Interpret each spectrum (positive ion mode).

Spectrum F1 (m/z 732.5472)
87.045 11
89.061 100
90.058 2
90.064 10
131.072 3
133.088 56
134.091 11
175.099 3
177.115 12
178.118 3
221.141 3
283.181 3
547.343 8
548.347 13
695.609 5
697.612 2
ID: Best ion formula, uncertain: C36H78NO13+. Eluted at 11.8 min.

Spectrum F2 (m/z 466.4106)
69.070 5 C5H9+
71.085 10 C5H11+
81.070 5 C6H9+
85.101 6 C6H13+
87.044 12 C4H7O2+
89.060 100
95.085 4 C7H11+
103.039 14 C4H7O3+
103.075 5 C5H11O2+
121.086 4 C5H13O3+
131.071 5 C6H11O3+
133.086 56
151.097 6 C6H15O4+
168.175 7 C11H22N+
177.112 8
182.191 5 C12H24N+
195.123 5 C8H19O5+
207.123 6 C9H19O5+
211.206 10 C14H27O+
239.150 53 C10H23O6+
253.129 9
449.384 4 C25H53O6+ (NH3 lost)
ID: Tentatively CCCCCCCCCCCCCCCOCCOCCOCCOCCOCCO or a related isomer (C25H52O6, [M+NH4]+). Eluted at 11.8 min.
Structure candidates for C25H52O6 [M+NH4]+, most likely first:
CCCCCCCCCCCCCCCOCCOCCOCCOCCOCCO 0.51
something else 0.49

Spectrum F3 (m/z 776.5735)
87.044 13 C4H7O2+
89.060 100 C4H9O2+
117.091 2
131.071 6 C6H11O3+
133.087 88 C6H13O3+
175.098 4
177.114 23
221.141 6
265.167 4
283.178 3
327.203 3
353.216 2
455.261 4
547.340 4
591.365 31
776.573 24 C38H82NO14+ precursor
ID: Best ion formula, uncertain: C38H82NO14+. This spectrum alone may not be enough to confirm it. Eluted at 11.8 min.
Structure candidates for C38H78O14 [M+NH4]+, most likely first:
CCCCCCCCCCCCOCCOCCOCCOCCOCCOCCOCCOCCOCCOCCOCCOCCOCCO 0.23
something else 0.77

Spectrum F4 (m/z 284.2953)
57.070 14 C4H9+
60.044 3 C2H6NO+
60.081 1 C3H10N+
67.054 1 C5H7+
69.070 1 C5H9+
71.085 3 C5H11+
72.044 8 C3H6NO+
81.070 1 C6H9+
83.085 1 C6H11+
85.101 1 C6H13+
88.075 2 C4H10NO+
89.059 1
95.085 2 C7H11+
100.076 1 C5H10NO+
102.091 8 C5H12NO+
114.091 1 C6H12NO+
116.107 12 C6H14NO+
130.122 4 C7H16NO+
144.138 1 C8H18NO+
284.295 100 C18H38NO+ precursor
ID: Tentatively N,N-dimethylhexadecanamide, CCCCCCCCCCCCCCCC(=O)N(C)C or a related isomer (C18H37NO, [M+H]+). Likely class: Fatty Acyls. Eluted at 11.8 min.
Structure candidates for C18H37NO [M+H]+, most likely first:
N,N-dimethylhexadecanamide, CCCCCCCCCCCCCCCC(=O)N(C)C 0.60
something else 0.40

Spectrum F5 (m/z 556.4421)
87.044 4 C4H7O2+
89.060 100 C4H9O2+
90.063 15
133.086 55 C6H13O3+
134.089 13
177.112 11 C8H17O4+
178.116 4
221.139 2
283.176 3
328.205 2
371.228 18 C16H35O9+
372.231 23
ID: Likely Octaethylene glycol monododecyl ether, CCCCCCCCCCCCOCCOCCOCCOCCOCCOCCOCCOCCO or a close isomer (C28H58O9, [M+NH4]+). Likely class: Organooxygen compounds. Eluted at 11.8 min.
Structure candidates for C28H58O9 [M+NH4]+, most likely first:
Octaethylene glycol monododecyl ether, CCCCCCCCCCCCOCCOCCOCCOCCOCCOCCOCCOCCO 0.73
something else 0.27

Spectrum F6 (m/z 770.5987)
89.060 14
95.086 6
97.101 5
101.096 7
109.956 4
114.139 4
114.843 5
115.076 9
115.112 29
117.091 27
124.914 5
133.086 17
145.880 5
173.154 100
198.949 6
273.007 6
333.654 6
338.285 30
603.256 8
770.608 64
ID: By mass alone: 173.154 C10H21O2+, 133.086 C6H13O3+, 117.091 C6H13O2+, 115.112 C7H15O+, 115.076 C6H11O2+, 101.096 C6H13O+, 97.101 C7H13+, 95.086 C7H11+, 89.060 C4H9O2+. Possible markers: 133.086 (polyethylene glycol unit). Formula: undetermined. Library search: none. Eluted at 11.9 min.

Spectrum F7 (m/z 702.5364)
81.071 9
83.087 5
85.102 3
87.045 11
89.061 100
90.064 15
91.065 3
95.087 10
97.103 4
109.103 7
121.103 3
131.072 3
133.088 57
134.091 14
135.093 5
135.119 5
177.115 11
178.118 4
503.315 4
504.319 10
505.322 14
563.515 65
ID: Best ion formula, uncertain: C35H76NO12+. A better scan would help confirm this. Eluted at 11.9 min.

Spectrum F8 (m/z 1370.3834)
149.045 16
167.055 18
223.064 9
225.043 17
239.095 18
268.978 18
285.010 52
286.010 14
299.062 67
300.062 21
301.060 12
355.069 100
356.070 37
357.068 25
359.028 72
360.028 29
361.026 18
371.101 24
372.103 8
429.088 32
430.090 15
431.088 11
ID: Reads as siloxane background ion. Eluted at 11.9 min.

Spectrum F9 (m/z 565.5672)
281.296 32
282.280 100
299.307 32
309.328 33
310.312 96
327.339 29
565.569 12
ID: Best ion formula, uncertain: C36H73N2O2+. A better scan would help confirm this. Eluted at 11.9 min.

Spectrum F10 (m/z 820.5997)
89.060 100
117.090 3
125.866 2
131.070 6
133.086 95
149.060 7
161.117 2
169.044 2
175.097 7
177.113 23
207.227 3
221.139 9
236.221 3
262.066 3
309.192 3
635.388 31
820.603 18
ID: By mass alone: 133.086 C6H13O3+, 131.070 C6H11O3+, 89.060 C4H9O2+. Possible markers: 133.086 (polyethylene glycol unit), 89.060 (polyethylene glycol unit). Formula: undetermined. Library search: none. Eluted at 11.9 min.

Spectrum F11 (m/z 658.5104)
87.044 9 C4H7O2+
89.060 100 C4H9O2+
131.070 3
133.086 62 C6H13O3+
177.112 15 C8H17O4+
221.139 4
371.228 2
415.254 3
459.280 28 C20H43O11+
658.508 3 C33H72NO11+ precursor
ID: Ion C33H72NO11+, likely [M+NH4]+ of C33H68O11; structure open. Likely class: Organooxygen compounds. Eluted at 11.9 min.
Structure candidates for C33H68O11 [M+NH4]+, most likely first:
C13-Alcohol-10-ethoxylate, CCCCCCCCCCCCCOCCOCCOCCOCCOCCOCCOCCOCCOCCOCCO 0.23
CCCCCCCCCCCC(C)OCCOCCOCCOCCOCCOCCOCCOCCOCCOCCO 0.20
CC(C)CCCCCCCCCCOCCOCCOCCOCCOCCOCCOCCOCCOCCOCCO 0.05
something else 0.52

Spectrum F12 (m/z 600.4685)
87.044 7 C4H7O2+
89.060 100 C4H9O2+
133.086 63 C6H13O3+
177.112 14 C8H17O4+
221.139 3
283.176 2
327.203 3
371.228 4
415.255 33 C18H39O10+
ID: Likely Polidocanol, CCCCCCCCCCCCOCCOCCOCCOCCOCCOCCOCCOCCOCCO or a close isomer (C30H62O10, [M+NH4]+). Likely class: Organooxygen compounds. Eluted at 11.9 min.
Structure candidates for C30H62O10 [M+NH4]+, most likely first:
Polidocanol, CCCCCCCCCCCCOCCOCCOCCOCCOCCOCCOCCOCCOCCO 0.86
something else 0.14

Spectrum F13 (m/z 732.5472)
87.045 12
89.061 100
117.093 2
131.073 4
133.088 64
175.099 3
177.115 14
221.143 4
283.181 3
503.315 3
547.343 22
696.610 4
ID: Best ion formula, uncertain: C36H78NO13+. A better scan would help confirm this. Eluted at 11.9 min.

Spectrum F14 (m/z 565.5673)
89.060 3
103.039 4
281.295 33 C18H37N2+
282.279 100 C18H36NO+
299.306 33 C18H39N2O+
309.327 33 C20H41N2+
310.310 94 C20H40NO+
327.337 31 C20H43N2O+
565.565 13 C36H73N2O2+ precursor
ID: Likely N-[2-(hexadecanoylamino)ethyl]octadecanamide, CCCCCCCCCCCCCCCCCC(=O)NCCNC(=O)CCCCCCCCCCCCCCC or a close isomer (C36H72N2O2, [M+H]+). Likely class: Fatty Acyls. Eluted at 11.9 min.
Structure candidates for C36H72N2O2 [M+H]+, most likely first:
N-[2-(hexadecanoylamino)ethyl]octadecanamide, CCCCCCCCCCCCCCCCCC(=O)NCCNC(=O)CCCCCCCCCCCCCCC 0.73
something else 0.27

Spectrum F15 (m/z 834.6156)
89.059 100 C4H9O2+
117.091 4
131.070 6 C6H11O3+
133.086 90 C6H13O3+
175.097 4
177.112 23 C8H17O4+
221.139 8 C10H21O5+
227.200 6 C14H27O2+
239.149 2
265.165 4 C12H25O6+
283.174 3
309.191 4 C14H29O7+
356.900 2
415.255 4
547.337 3
591.356 3
635.387 29
657.873 2
834.607 12 C41H88NO15+ precursor
ID: Ion C41H88NO15+, likely [M+NH4]+ of C41H84O15; structure open. Likely class: Organooxygen compounds. A better scan would help confirm this. Eluted at 11.9 min.
Structure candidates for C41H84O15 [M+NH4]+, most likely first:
CCCCCCCCCCCCCOCCOCCOCCOCCOCCOCCOCCOCCOCCOCCOCCOCCOCCOCCO 0.35
CC(C)CCCCCCCCCCOCCOCCOCCOCCOCCOCCOCCOCCOCCOCCOCCOCCOCCOCCO 0.03
something else 0.62

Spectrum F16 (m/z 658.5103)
87.044 8 C4H7O2+
89.060 100 C4H9O2+
131.070 3
133.086 64 C6H13O3+
177.112 14 C8H17O4+
221.139 3
371.229 2
415.255 3
459.280 29 C20H43O11+
658.509 3 C33H72NO11+ precursor
ID: Ion C33H72NO11+, likely [M+NH4]+ of C33H68O11; structure open. Likely class: Organooxygen compounds. Eluted at 12.0 min.
Structure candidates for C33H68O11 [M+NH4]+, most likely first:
C13-Alcohol-10-ethoxylate, CCCCCCCCCCCCCOCCOCCOCCOCCOCCOCCOCCOCCOCCOCCO 0.23
CCCCCCCCCCCC(C)OCCOCCOCCOCCOCCOCCOCCOCCOCCOCCO 0.20
CC(C)CCCCCCCCCCOCCOCCOCCOCCOCCOCCOCCOCCOCCOCCO 0.05
something else 0.52

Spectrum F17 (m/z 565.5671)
281.296 34 C18H37N2+
282.279 100 C18H36NO+
299.306 34 C18H39N2O+
309.327 33 C20H41N2+
310.311 97 C20H40NO+
327.337 31 C20H43N2O+
565.567 12 C36H73N2O2+ precursor
ID: Likely N-[2-(hexadecanoylamino)ethyl]octadecanamide, CCCCCCCCCCCCCCCCCC(=O)NCCNC(=O)CCCCCCCCCCCCCCC or a close isomer (C36H72N2O2, [M+H]+). Likely class: Fatty Acyls. Eluted at 12.0 min.
Structure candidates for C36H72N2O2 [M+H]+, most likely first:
N-[2-(hexadecanoylamino)ethyl]octadecanamide, CCCCCCCCCCCCCCCCCC(=O)NCCNC(=O)CCCCCCCCCCCCCCC 0.73
something else 0.27

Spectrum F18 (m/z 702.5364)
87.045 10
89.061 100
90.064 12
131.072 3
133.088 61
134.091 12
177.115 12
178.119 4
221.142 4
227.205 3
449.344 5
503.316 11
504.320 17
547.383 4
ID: Best ion formula, uncertain: C35H76NO12+. Eluted at 12.0 min.

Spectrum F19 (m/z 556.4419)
87.044 4 C4H7O2+
89.060 100 C4H9O2+
133.086 61 C6H13O3+
177.112 13 C8H17O4+
221.139 3
283.175 4
327.201 4 C14H31O8+
371.228 39 C16H35O9+
ID: Likely Octaethylene glycol monododecyl ether, CCCCCCCCCCCCOCCOCCOCCOCCOCCOCCOCCOCCO or a close isomer (C28H58O9, [M+NH4]+). Likely class: Organooxygen compounds. Eluted at 12.1 min.
Structure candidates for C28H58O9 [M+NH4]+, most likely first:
Octaethylene glycol monododecyl ether, CCCCCCCCCCCCOCCOCCOCCOCCOCCOCCOCCOCCO 0.75
something else 0.25

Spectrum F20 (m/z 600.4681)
87.044 7 C4H7O2+
89.060 100 C4H9O2+
131.070 2
133.086 63 C6H13O3+
177.112 14 C8H17O4+
221.138 4
283.175 2
327.201 3
371.228 4
415.254 33 C18H39O10+
600.467 2 C30H66NO10+ precursor
ID: Likely Polidocanol, CCCCCCCCCCCCOCCOCCOCCOCCOCCOCCOCCOCCOCCO or a close isomer (C30H62O10, [M+NH4]+). Likely class: Organooxygen compounds. Eluted at 12.1 min.
Structure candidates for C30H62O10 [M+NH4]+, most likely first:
Polidocanol, CCCCCCCCCCCCOCCOCCOCCOCCOCCOCCOCCOCCOCCO 0.86
something else 0.14

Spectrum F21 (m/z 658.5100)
87.044 8 C4H7O2+
89.060 100 C4H9O2+
131.070 2
133.086 64 C6H13O3+
177.112 14 C8H17O4+
221.138 3
283.175 2
371.227 2
415.254 3
459.279 28 C20H43O11+
658.509 3 C33H72NO11+ precursor
ID: Ion C33H72NO11+, likely [M+NH4]+ of C33H68O11; structure open. Likely class: Organooxygen compounds. Eluted at 12.1 min.
Structure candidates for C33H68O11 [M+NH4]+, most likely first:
C13-Alcohol-10-ethoxylate, CCCCCCCCCCCCCOCCOCCOCCOCCOCCOCCOCCOCCOCCOCCO 0.23
CCCCCCCCCCCC(C)OCCOCCOCCOCCOCCOCCOCCOCCOCCOCCO 0.20
CC(C)CCCCCCCCCCOCCOCCOCCOCCOCCOCCOCCOCCOCCOCCO 0.05
something else 0.52

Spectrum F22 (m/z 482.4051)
87.044 2
89.060 100
133.086 56
177.112 13
195.123 5 C8H19O5+
239.149 4 C10H23O6+
283.175 61 C12H27O7+
ID: Ion C25H56NO7+, likely [M+NH4]+ of C25H52O7; structure open. Likely class: Organooxygen compounds. Eluted at 12.1 min.
Structure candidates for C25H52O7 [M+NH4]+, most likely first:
CCCCCCCCCCCCCOCCOCCOCCOCCOCCOCCO 0.27
CCCCCCCCCCCC(C)OCCOCCOCCOCCOCCOCCO (in silico) 0.08
something else 0.65

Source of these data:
Sample origin: Streptomyces coelicolor
Instrument: Orbitrap ID-X
Study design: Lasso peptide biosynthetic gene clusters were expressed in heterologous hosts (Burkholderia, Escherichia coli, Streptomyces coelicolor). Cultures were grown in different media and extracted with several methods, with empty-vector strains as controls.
Extract: ethyl acetate
Method: Orbitrap ID-X LC-MS/MS
Title: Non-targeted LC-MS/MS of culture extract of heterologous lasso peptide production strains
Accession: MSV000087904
